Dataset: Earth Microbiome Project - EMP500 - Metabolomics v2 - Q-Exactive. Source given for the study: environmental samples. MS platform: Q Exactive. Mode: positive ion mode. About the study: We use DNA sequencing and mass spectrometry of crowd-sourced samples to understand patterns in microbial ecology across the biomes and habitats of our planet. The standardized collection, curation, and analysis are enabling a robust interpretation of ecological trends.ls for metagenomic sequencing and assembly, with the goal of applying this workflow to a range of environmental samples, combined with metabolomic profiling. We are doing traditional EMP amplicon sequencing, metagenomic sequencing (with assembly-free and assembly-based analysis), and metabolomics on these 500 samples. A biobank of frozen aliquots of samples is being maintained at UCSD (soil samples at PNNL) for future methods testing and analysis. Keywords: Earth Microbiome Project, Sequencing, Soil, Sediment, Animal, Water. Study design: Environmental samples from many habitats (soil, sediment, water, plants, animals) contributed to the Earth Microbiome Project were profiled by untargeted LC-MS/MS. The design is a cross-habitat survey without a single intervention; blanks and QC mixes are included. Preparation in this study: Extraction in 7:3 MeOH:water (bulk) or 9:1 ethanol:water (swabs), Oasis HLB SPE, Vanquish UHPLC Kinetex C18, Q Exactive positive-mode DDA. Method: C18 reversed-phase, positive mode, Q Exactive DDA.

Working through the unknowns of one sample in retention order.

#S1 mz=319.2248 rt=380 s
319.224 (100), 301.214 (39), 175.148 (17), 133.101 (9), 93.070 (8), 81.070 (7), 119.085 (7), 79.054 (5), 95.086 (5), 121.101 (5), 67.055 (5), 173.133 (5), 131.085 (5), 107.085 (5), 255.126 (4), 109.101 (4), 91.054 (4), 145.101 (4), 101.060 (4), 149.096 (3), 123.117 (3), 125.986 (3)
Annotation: A weak lead: FA 18:2;O, C18H32O3, [M+Na]+. This scan alone may not settle the call.
Peaks: 67.055: C5H7+ | 79.054: C6H7+ | 81.070: C6H9+ | 91.054: C7H7+ | 93.070: C7H9+ | 95.086: C7H11+ | 101.060: C5H9O2+ | 107.085: C8H11+ | 109.101: C8H13+ | 119.085: C9H11+ | 123.117: C9H15+ | 149.096: C10H13O+ | 173.133: C13H17+ | 175.148: C13H19+ | 301.214: C18H30NaO2+ (H2O lost) | 319.224: C18H32NaO3+ precursor

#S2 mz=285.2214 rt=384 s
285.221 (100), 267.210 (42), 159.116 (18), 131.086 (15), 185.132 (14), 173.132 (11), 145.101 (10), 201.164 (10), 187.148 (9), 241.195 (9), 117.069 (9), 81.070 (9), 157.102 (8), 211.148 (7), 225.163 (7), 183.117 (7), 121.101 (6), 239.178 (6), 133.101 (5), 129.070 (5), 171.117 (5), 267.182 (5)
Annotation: A weak lead: FA 20:5, C20H30O2, [M+H-H2O]+.
Peaks: 81.070: C6H9+ | 117.069: C9H9+ | 129.070: C10H9+ | 157.102: C12H13+ | 159.116: C12H15+ | 171.117: C13H15+ | 173.132: C13H17+ | 183.117: C14H15+ | 185.132: C14H17+ | 187.148: C14H19+ (C6H10O lost) | 201.164: C15H21+ (C5H8O lost) | 211.148: C16H19+ (C4H10O lost) | 225.163: C17H21+ (C3H8O lost) | 241.195: C18H25+ (C2H4O lost) | 267.210: C20H27+ (H2O lost) | 285.221: C20H29O+ precursor

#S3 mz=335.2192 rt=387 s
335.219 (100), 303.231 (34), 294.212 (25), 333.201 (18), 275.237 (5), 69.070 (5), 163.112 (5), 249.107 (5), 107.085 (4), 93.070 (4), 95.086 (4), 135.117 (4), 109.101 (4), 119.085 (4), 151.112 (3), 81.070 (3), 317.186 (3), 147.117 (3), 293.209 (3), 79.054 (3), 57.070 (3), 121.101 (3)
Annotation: Best ion formula, uncertain: C18H32NaO4+. Another ion of the same compound would help confirm this.

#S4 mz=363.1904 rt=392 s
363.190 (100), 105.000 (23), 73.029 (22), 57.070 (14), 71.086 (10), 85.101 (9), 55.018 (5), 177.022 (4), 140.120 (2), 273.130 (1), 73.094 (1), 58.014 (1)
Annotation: Low-mass fragments fit 85.101 C6H13+, 73.029 C3H5O2+, 71.086 C5H11+, 55.018 C3H3O+.

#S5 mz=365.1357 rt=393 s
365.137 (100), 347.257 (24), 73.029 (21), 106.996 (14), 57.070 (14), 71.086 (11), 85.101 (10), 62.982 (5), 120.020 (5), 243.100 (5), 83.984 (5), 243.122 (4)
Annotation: Ion formula C20H22NaO5+; adduct and structure open. Another ion of the same compound would help confirm this.
Peaks: 57.070: C4H9+ | 71.086: C5H11+ | 73.029: C3H5O2+ | 83.984: C3O3+• | 85.101: C6H13+ | 120.020: C7H4O2+• | 243.100: C13H16NaO3+ | 243.122: C12H19O5+ | 365.137: C20H22NaO5+ precursor

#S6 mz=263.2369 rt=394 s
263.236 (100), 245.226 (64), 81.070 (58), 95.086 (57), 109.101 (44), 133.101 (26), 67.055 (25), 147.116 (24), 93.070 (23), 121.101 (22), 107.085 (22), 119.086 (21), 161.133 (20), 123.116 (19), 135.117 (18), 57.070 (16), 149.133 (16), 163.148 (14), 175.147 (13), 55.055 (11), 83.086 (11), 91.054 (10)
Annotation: Ion formula C18H31O+; adduct and structure open. Class: Fatty Acyls.
Peaks: 55.055: C4H7+ | 57.070: C4H9+ | 67.055: C5H7+ | 81.070: C6H9+ | 83.086: C6H11+ | 91.054: C7H7+ | 93.070: C7H9+ | 95.086: C7H11+ | 107.085: C8H11+ | 109.101: C8H13+ | 119.086: C9H11+ | 123.116: C9H15+ | 135.117: C10H15+ | 147.116: C11H15+ | 149.133: C11H17+ | 161.133: C12H17+ | 163.148: C12H19+ | 175.147: C13H19+ (C5H12O lost) | 245.226: C18H29+ (H2O lost) | 263.236: C18H31O+ precursor

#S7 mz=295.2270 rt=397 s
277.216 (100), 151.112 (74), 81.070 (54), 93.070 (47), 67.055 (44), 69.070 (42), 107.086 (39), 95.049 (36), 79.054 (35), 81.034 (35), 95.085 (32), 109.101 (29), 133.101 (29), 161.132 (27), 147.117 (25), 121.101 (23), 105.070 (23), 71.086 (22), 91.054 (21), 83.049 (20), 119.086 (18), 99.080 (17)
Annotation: Likely formula C18H30O3 ([M+H]+, ion C18H31O3+). Class: Fatty Acyls.
Peaks: 67.055: C5H7+ | 69.070: C5H9+ | 71.086: C5H11+ | 79.054: C6H7+ | 81.034: C5H5O+ | 81.070: C6H9+ | 83.049: C5H7O+ | 91.054: C7H7+ | 93.070: C7H9+ | 95.049: C6H7O+ | 95.085: C7H11+ | 99.080: C6H11O+ | 105.070: C8H9+ | 107.086: C8H11+ | 109.101: C8H13+ | 119.086: C9H11+ | 147.117: C11H15+ | 151.112: C10H15O+ | 161.132: C12H17+ | 277.216: C18H29O2+ (H2O lost)

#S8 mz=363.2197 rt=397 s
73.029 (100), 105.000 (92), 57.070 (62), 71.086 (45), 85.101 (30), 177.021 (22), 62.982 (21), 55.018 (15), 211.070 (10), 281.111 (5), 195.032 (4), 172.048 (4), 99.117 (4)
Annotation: Best ion formula, uncertain: C18H35O5S+.
Possible structures for C18H34O5S [M+H]+ (probability): 17% CCCCCCCCCCCCOC(=O)CCS(=O)CCC(=O)O (in silico) | 83% other
Peaks: 55.018: C3H3O+ | 57.070: C4H9+ | 71.086: C5H11+ | 73.029: C3H5O2+ | 85.101: C6H13+ | 105.000: C3H5O2S+ | 177.021: C6H9O4S+ | 195.032: C6H11O5S+

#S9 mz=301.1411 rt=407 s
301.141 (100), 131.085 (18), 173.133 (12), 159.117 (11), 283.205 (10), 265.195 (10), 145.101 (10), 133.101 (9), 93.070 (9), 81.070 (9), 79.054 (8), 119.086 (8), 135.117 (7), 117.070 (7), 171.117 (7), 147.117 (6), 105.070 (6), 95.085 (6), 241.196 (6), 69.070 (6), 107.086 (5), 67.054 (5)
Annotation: Best ion formula, uncertain: C16H22NaO4+. This scan alone may not settle the call.
Peaks: 67.054: C5H7+ | 69.070: C5H9+ | 79.054: C6H7+ | 81.070: C6H9+ | 93.070: C7H9+ | 95.085: C7H11+ | 105.070: C8H9+ | 107.086: C8H11+ | 117.070: C9H9+ | 119.086: C9H11+ | 135.117: C10H15+ | 147.117: C11H15+ | 159.117: C12H15+ | 171.117: C13H15+ | 173.133: C13H17+ | 301.141: C16H22NaO4+ precursor

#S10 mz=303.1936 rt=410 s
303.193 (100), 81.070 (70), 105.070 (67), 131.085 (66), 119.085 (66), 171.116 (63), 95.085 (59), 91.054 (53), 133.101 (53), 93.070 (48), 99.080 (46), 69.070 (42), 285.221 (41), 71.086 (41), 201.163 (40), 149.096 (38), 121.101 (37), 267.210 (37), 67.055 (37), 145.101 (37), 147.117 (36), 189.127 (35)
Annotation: Likely formula C17H28O3 ([M+Na]+, ion C17H28NaO3+).
Peaks: 67.055: C5H7+ | 69.070: C5H9+ | 71.086: C5H11+ | 81.070: C6H9+ | 91.054: C7H7+ | 93.070: C7H9+ | 95.085: C7H11+ | 99.080: C6H11O+ | 105.070: C8H9+ | 119.085: C9H11+ | 147.117: C11H15+ | 149.096: C10H13O+ | 189.127: C13H17O+ | 201.163: C15H21+ | 303.193: C17H28NaO3+ precursor

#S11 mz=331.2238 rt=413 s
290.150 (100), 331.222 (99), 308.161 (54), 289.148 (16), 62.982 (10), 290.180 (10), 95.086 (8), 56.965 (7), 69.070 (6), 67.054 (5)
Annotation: Low-mass fragments fit 95.086 C7H11+, 69.070 C5H9+, 67.054 C5H7+.

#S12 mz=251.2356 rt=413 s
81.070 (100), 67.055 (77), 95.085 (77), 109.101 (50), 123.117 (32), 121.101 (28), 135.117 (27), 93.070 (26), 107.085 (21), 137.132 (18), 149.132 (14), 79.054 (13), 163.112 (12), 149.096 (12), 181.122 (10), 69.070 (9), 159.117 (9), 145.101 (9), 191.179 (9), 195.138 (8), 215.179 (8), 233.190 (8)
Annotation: Low-mass fragments fit 149.132 C11H17+, 137.132 C10H17+, 135.117 C10H15+, 123.117 C9H15+, 109.101 C8H13+, 107.085 C8H11+, 95.085 C7H11+, 93.070 C7H9+, 81.070 C6H9+, 79.054 C6H7+, 69.070 C5H9+, 67.055 C5H7+.

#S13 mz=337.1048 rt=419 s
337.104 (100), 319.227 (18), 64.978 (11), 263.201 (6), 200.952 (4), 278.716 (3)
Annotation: Best ion formula, uncertain: C18H18NaO5+. This scan alone may not settle the call.

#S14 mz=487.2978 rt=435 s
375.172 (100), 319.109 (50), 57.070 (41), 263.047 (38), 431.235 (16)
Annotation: [M+H]+ of C29H43O4P; best candidate, uncertain: CC(C)(C)c1cc2c(c(C(C)(C)C)c1)OP(=O)(O)Oc1c(cc(C(C)(C)C)cc1C(C)(C)C)C2.
Possible structures for C29H43O4P [M+H]+ (probability): 53% CC(C)(C)c1cc2c(c(C(C)(C)C)c1)OP(=O)(O)Oc1c(cc(C(C)(C)C)cc1C(C)(C)C)C2 | 4% CC(C)(C)c1ccc2c(C(C)(C)C)c1Cc1c(C(C)(C)C)ccc(c1C(C)(C)C)OP(=O)(O)O2 | 4% COP1(=O)Oc2c(cc(C(C)(C)C)cc2C(C)(C)C)-c2cc(C(C)(C)C)cc(C(C)(C)C)c2O1 | 4% CC(C)(C)c1cc2c(c(C(C)(C)C)c1)Cc1c(cc(C(C)(C)C)cc1C(C)(C)C)OP(=O)(O)O2 | 35% other
Peaks: 57.070: C4H9+ | 263.047: C13H12O4P+ | 319.109: C17H20O4P+ | 375.172: C21H28O4P+ | 431.235: C25H36O4P+ (C4H8 lost)

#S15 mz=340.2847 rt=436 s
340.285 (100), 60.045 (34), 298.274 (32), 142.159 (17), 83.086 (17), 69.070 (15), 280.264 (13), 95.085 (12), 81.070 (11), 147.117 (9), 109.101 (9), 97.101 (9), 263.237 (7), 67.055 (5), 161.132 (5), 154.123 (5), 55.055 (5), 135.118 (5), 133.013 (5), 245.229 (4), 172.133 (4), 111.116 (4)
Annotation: Likely formula C20H37NO3 ([M+H]+, ion C20H38NO3+).
Peaks: 55.055: C4H7+ | 60.045: C2H6NO+ | 67.055: C5H7+ | 69.070: C5H9+ | 81.070: C6H9+ | 83.086: C6H11+ | 95.085: C7H11+ | 97.101: C7H13+ | 109.101: C8H13+ | 111.116: C8H15+ | 135.118: C10H15+ | 142.159: C9H20N+ | 147.117: C11H15+ | 154.123: C9H16NO+ | 161.132: C12H17+ | 172.133: C9H18NO2+ | 263.237: C18H31O+ (C2H7NO2 lost) | 280.264: C18H34NO+ (C2H4O2 lost) | 298.274: C18H36NO2+ (C2H2O lost) | 340.285: C20H38NO3+ precursor

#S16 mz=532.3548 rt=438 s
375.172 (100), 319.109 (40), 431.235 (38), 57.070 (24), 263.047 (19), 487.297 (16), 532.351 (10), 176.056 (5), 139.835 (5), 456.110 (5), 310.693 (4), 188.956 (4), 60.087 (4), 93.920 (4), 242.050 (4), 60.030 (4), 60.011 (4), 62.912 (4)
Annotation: Losses from the precursor: C2H7N to 487.297. Low-mass fragments fit 57.070 C4H9+.

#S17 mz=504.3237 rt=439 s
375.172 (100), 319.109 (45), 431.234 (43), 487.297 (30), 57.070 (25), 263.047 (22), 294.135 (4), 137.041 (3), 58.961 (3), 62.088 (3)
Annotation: [M+NH4]+ of C29H43O4P; best candidate, uncertain: CC(C)(C)c1cc2c(c(C(C)(C)C)c1)OP(=O)(O)Oc1c(cc(C(C)(C)C)cc1C(C)(C)C)C2.
Possible structures for C29H43O4P [M+NH4]+ (probability): 62% CC(C)(C)c1cc2c(c(C(C)(C)C)c1)OP(=O)(O)Oc1c(cc(C(C)(C)C)cc1C(C)(C)C)C2 | 38% other
Peaks: 57.070: C4H9+ | 263.047: C13H12O4P+ | 319.109: C17H20O4P+ | 375.172: C21H28O4P+ | 431.234: C25H36O4P+ (C4H11N lost) | 487.297: C29H44O4P+ (NH3 lost)

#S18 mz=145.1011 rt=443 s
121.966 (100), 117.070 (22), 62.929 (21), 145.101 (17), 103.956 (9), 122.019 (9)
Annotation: Ion formula C11H13+; adduct and structure open. This scan alone may not settle the call. Much of the strong signal is not assigned to this ion.

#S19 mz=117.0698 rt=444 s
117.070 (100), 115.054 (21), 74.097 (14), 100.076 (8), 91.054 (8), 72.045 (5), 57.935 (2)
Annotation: Ion formula C9H9+; adduct and structure open.

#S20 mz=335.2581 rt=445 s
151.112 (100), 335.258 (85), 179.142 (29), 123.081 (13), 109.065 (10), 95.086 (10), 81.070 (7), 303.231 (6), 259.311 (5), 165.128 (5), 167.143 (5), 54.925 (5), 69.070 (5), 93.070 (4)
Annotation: Likely formula C21H34O3 ([M+H]+, ion C21H35O3+).
Possible structures for C21H34O3 [M+H]+ (probability): 16% CCCc1oc(C=CCCCCCCCCC(=O)OC)c(C)c1C (in silico) | 3% COC(=O)CC(C)CCC1(C)C2=C(CCC1C)C(C)(C)C(=O)CC2 | 81% other
Peaks: 69.070: C5H9+ | 81.070: C6H9+ | 93.070: C7H9+ | 95.086: C7H11+ | 109.065: C7H9O+ | 123.081: C8H11O+ | 151.112: C10H15O+ | 167.143: C11H19O+ | 179.142: C12H19O+ | 303.231: C20H31O2+ (CH4O lost) | 335.258: C21H35O3+ precursor

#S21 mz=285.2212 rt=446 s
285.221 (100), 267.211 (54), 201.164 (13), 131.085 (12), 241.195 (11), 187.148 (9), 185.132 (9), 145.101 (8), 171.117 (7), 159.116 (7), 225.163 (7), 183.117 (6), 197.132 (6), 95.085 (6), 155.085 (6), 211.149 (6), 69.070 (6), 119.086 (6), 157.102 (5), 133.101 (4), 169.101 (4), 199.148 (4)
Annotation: A weak lead: FA 20:5, C20H30O2, [M+H-H2O]+.
Peaks: 69.070: C5H9+ | 95.085: C7H11+ | 119.086: C9H11+ | 155.085: C12H11+ | 157.102: C12H13+ | 159.116: C12H15+ | 169.101: C13H13+ | 171.117: C13H15+ | 183.117: C14H15+ | 185.132: C14H17+ | 187.148: C14H19+ (C6H10O lost) | 197.132: C15H17+ (C5H12O lost) | 199.148: C15H19+ (C5H10O lost) | 201.164: C15H21+ (C5H8O lost) | 211.149: C16H19+ (C4H10O lost) | 225.163: C17H21+ (C3H8O lost) | 241.195: C18H25+ (C2H4O lost) | 267.211: C20H27+ (H2O lost) | 285.221: C20H29O+ precursor

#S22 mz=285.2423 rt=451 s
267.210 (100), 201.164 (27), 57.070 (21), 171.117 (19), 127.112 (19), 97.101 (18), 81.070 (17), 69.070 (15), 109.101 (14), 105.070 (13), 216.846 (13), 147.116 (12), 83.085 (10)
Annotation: Likely formula C17H32O3 ([M+H]+, ion C17H33O3+).
Possible structures for C17H32O3 [M+H]+ (probability): 22% 2-tetradecyloxirane-2-carboxylic acid, CCCCCCCCCCCCCCC1(C(=O)O)CO1 | 8% Tanikolide, CCCCCCCCCCCC1(CO)CCCC(=O)O1 | 4% CCC=CC(CC)CC1(C)CC(CC)C(CCO)OO1 | 66% other
Peaks: 57.070: C4H9+ | 69.070: C5H9+ | 81.070: C6H9+ | 83.085: C6H11+ | 97.101: C7H13+ | 105.070: C8H9+ | 109.101: C8H13+ | 127.112: C8H15O+ | 147.116: C11H15+ | 201.164: C15H21+ (C2H12O3 lost)
